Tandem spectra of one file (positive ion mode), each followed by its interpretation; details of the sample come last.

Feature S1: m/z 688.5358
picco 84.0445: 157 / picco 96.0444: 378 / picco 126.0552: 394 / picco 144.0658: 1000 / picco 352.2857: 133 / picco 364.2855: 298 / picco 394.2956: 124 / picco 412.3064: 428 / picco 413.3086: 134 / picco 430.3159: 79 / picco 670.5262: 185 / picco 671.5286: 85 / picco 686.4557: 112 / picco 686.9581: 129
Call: Neutral losses: H2O to 670.5262. Formula candidates: C38H74NO9+, score 0.86. If right, neutral C38H73NO9, [M+H]+. Assuming C38H74NO9+: fragment formulas: 670.5262 C38H72NO8+, 430.3159 C23H44NO6+, 412.3064 C23H42NO5+, 364.2855 C22H38NO3+, 352.2857 C21H38NO3+, 144.0658 C6H10NO3+, 126.0552 C6H8NO2+, 96.0444 C5H6NO+, 84.0445 C4H6NO+. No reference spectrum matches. Retention 1316 s.

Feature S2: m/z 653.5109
picco 81.0696: 93 [C6H9+] / picco 97.1011: 87 [C7H13+] / picco 106.0501: 415 [C3H8NO3+] / picco 145.0609: 260 [C5H9N2O3+] / picco 233.2271: 136 [C17H29+] / picco 251.2383: 251 [C17H31O+] / picco 280.2641: 286 [C18H34NO+] / picco 308.2589: 1000 [C19H34NO2+] / picco 309.2624: 214 / picco 326.2699: 199 [C19H36NO3+] / picco 328.2488: 115 [C18H34NO4+] / picco 395.2909: 369 [C22H39N2O4+] / picco 396.2940: 108 / picco 413.3026: 196 [C22H41N2O5+]
Call: Ion C37H69N2O7+, likely [M+H]+ of C37H68N2O7; structure open. Class: Carboxylic acids and derivatives. (p = 0.98). Retention 1366 s.
Ranked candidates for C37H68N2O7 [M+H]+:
CC(C)CCCCCCCC=CCCC(=O)OC(CCCCCCCCCCCC(C)C)CC(=O)NCC(=O)NC(CO)C(=O)O (19%)
CCCCCC=CCCCCCCCC(=O)OC(CCCCCCCC)CCCCCCCC(=O)NCC(=O)NC(CO)C(=O)O (14%)
CCC(C)CCCCCCCCCCC(CC(=O)NCC(=O)NC(CO)C(=O)O)OC(=O)CCC=CCCCCCCCC(C)C (in silico) (3%)
none of these (64%)

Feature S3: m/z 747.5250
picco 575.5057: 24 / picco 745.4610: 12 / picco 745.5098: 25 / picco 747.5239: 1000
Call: Ion formula probably C38H76NaO12+. This ion alone may not settle the call. Retention 1266 s.

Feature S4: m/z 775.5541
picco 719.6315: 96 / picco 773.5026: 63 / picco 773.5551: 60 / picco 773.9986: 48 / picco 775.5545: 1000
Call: Ion formula probably C40H80NaO12+. This ion alone may not settle the call. Retention 1347 s.

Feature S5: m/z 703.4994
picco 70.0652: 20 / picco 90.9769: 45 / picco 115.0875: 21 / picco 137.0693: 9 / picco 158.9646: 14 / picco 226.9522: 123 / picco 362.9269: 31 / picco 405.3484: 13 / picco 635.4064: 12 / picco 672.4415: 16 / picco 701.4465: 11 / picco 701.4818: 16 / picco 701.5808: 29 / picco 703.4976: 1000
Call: Low-mass fragments fit 115.0875 C5H11N2O+, 70.0652 C4H8N+. No formula scored well. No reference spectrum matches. Retention 1266 s.

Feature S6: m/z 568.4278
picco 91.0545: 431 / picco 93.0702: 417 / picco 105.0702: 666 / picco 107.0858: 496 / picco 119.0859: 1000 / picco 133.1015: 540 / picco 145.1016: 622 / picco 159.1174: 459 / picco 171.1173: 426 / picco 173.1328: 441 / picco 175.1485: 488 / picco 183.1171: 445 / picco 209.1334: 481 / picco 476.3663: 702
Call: Low-mass fragments fit 173.1328 C13H17+, 171.1173 C13H15+, 159.1174 C12H15+, 145.1016 C11H13+, 133.1015 C10H13+, 119.0859 C9H11+, 107.0858 C8H11+, 105.0702 C8H9+, 93.0702 C7H9+, 91.0545 C7H7+. No formula scored well. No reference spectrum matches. Retention 1291 s.

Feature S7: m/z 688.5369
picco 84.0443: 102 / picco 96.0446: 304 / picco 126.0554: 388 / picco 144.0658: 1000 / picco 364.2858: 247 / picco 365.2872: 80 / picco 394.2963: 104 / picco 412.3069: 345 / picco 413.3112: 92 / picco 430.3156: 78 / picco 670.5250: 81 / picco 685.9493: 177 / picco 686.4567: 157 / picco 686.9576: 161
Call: Formula candidates: C38H74NO9+, score 0.82. If right, neutral C38H73NO9, [M+H]+. Assuming C38H74NO9+: main product ions: 670.5250 C38H72NO8+, 430.3156 C23H44NO6+, 412.3069 C23H42NO5+, 364.2858 C22H38NO3+, 144.0658 C6H10NO3+, 126.0554 C6H8NO2+, 96.0446 C5H6NO+, 84.0443 C4H6NO+. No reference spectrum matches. Retention 1301 s.

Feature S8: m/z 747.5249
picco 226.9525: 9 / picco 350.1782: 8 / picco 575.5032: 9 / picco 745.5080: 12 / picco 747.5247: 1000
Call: Ion formula probably C38H76NaO12+. This ion alone may not settle the call. Retention 1268 s.

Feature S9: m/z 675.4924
picco 122.0809: 10 [C4H12NO3+] / picco 124.0867: 49 / picco 312.2552: 9 [C18H34NO3+] / picco 435.2833: 24 / picco 436.2896: 9 / picco 588.4593: 25 / picco 589.4606: 9 / picco 657.4819: 15 [C37H66N2NaO6+] / picco 675.4923: 1000 [C37H68N2NaO7+ (precursor)]
Call: [M+Na]+ of C37H68N2O7; a weak lead is CC(C)CCCCCCCC=CCCC(=O)OC(CCCCCCCCCCCC(C)C)CC(=O)NCC(=O)NC(CO)C(=O)O or something close to it. This scan alone may not settle the call. (p = 0.51). Retention 1362 s.
Ranked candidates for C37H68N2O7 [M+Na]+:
CC(C)CCCCCCCC=CCCC(=O)OC(CCCCCCCCCCCC(C)C)CC(=O)NCC(=O)NC(CO)C(=O)O (32%)
CCCCCC=CCCCCCCCC(=O)OC(CCCCCCCC)CCCCCCCC(=O)NCC(=O)NC(CO)C(=O)O (11%)
none of these (57%)

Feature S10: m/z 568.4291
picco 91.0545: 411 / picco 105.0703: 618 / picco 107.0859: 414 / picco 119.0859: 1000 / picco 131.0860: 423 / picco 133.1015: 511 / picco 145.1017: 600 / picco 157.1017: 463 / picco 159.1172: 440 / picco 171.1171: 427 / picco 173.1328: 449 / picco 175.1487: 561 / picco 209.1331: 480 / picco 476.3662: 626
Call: Low-mass fragments fit 173.1328 C13H17+, 171.1171 C13H15+, 159.1172 C12H15+, 157.1017 C12H13+, 145.1017 C11H13+, 133.1015 C10H13+, 131.0860 C10H11+, 119.0859 C9H11+, 107.0859 C8H11+, 105.0703 C8H9+, 91.0545 C7H7+. No formula scored well. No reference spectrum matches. Retention 1293 s.

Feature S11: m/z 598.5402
picco 69.0701: 108 [C5H9+] / picco 81.0698: 115 [C6H9+] / picco 84.0444: 199 [C4H6NO+] / picco 95.0852: 116 [C7H11+] / picco 98.0597: 73 [C5H8NO+] / picco 268.2635: 150 [C17H34NO+] / picco 286.2743: 110 [C17H36NO2+] / picco 294.2786: 355 [C19H36NO+] / picco 312.2902: 797 [C19H38NO2+] / picco 313.2933: 159 / picco 562.5183: 210 [C36H68NO3+] / picco 580.5295: 1000 [C36H70NO4+] / picco 581.5327: 378 / picco 598.5383: 82 [C36H72NO5+ (precursor)]
Call: Ion C36H72NO5+, likely [M+H]+ of C36H71NO5; structure open. (p = 0.78). Retention 1356 s.

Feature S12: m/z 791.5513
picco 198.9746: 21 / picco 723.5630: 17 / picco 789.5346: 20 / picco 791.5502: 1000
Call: Ion formula probably C40H80NaO13+. This ion alone may not settle the call. Retention 1268 s.

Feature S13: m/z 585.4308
picco 93.0699: 119 [C7H9+] / picco 105.0701: 148 [C8H9+] / picco 107.0856: 129 [C8H11+] / picco 119.0860: 223 [C9H11+] / picco 121.1012: 152 [C9H13+] / picco 133.1015: 157 [C10H13+] / picco 135.1174: 102 [C10H15+] / picco 145.1012: 180 [C11H13+] / picco 159.1167: 117 [C12H15+] / picco 167.1066: 204 [C10H15O2+] / picco 173.1326: 123 [C13H17+] / picco 175.1486: 141 [C13H19+] / picco 583.3745: 1000 / picco 583.8761: 896
Call: Ion C40H57O3+, likely [M+H]+ of C40H56O3; structure open. Class: Prenol lipids. (p = 0.95). Retention 1290 s.
Ranked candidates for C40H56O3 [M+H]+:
Antheraxanthin, CC(C=CC=C(C)C=CC1=C(C)CC(O)CC1(C)C)=CC=CC=C(C)C=CC=C(C)C=CC12OC1(C)CC(O)CC2(C)C (23%)
Flavoxanthin, CC(C=CC=C(C)C=CC1C(C)=CC(O)CC1(C)C)=CC=CC=C(C)C=CC=C(C)C1C=C2C(C)(C)CC(O)CC2(C)O1 (7%)
CC(C#CC1=C(C)CC(O)CC1(C)C)=CC=CC(C)=CC=CC=C(C)C=CC=C(C)C=CC1C(C)(C)CC(O)CC1(C)O (4%)
none of these (66%)

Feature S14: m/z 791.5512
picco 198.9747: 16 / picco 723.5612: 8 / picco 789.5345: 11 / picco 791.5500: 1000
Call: Ion formula probably C40H80NaO13+. This ion alone may not settle the call. Retention 1271 s.

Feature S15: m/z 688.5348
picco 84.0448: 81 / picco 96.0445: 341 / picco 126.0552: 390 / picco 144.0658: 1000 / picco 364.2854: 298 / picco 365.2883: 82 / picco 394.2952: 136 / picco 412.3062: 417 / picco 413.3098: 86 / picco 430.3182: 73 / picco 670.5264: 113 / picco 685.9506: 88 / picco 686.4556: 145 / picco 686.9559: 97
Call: Neutral losses: H2O to 670.5264. Formula candidates: C38H74NO9+, score 0.77. If right, neutral C38H73NO9, [M+H]+. Assuming C38H74NO9+: assigned ions: 670.5264 C38H72NO8+, 430.3182 C23H44NO6+, 412.3062 C23H42NO5+, 364.2854 C22H38NO3+, 144.0658 C6H10NO3+, 126.0552 C6H8NO2+, 96.0445 C5H6NO+, 84.0448 C4H6NO+. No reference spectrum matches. Retention 1302 s.

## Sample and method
The study covers: Alphaproteobacteria, Gammaproteobacteria, Epsilonproteobacteria, Rubrobacteridae
Acquired on: maXis
Study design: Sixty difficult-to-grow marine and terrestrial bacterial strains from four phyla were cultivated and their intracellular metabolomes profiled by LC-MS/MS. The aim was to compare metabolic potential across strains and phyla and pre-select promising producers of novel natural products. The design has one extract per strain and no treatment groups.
Sample metadata: extract: acetone extract of biomass; method: C18 reversed phase, positive ESI, maXis QToF; material: bacterial cells
Project: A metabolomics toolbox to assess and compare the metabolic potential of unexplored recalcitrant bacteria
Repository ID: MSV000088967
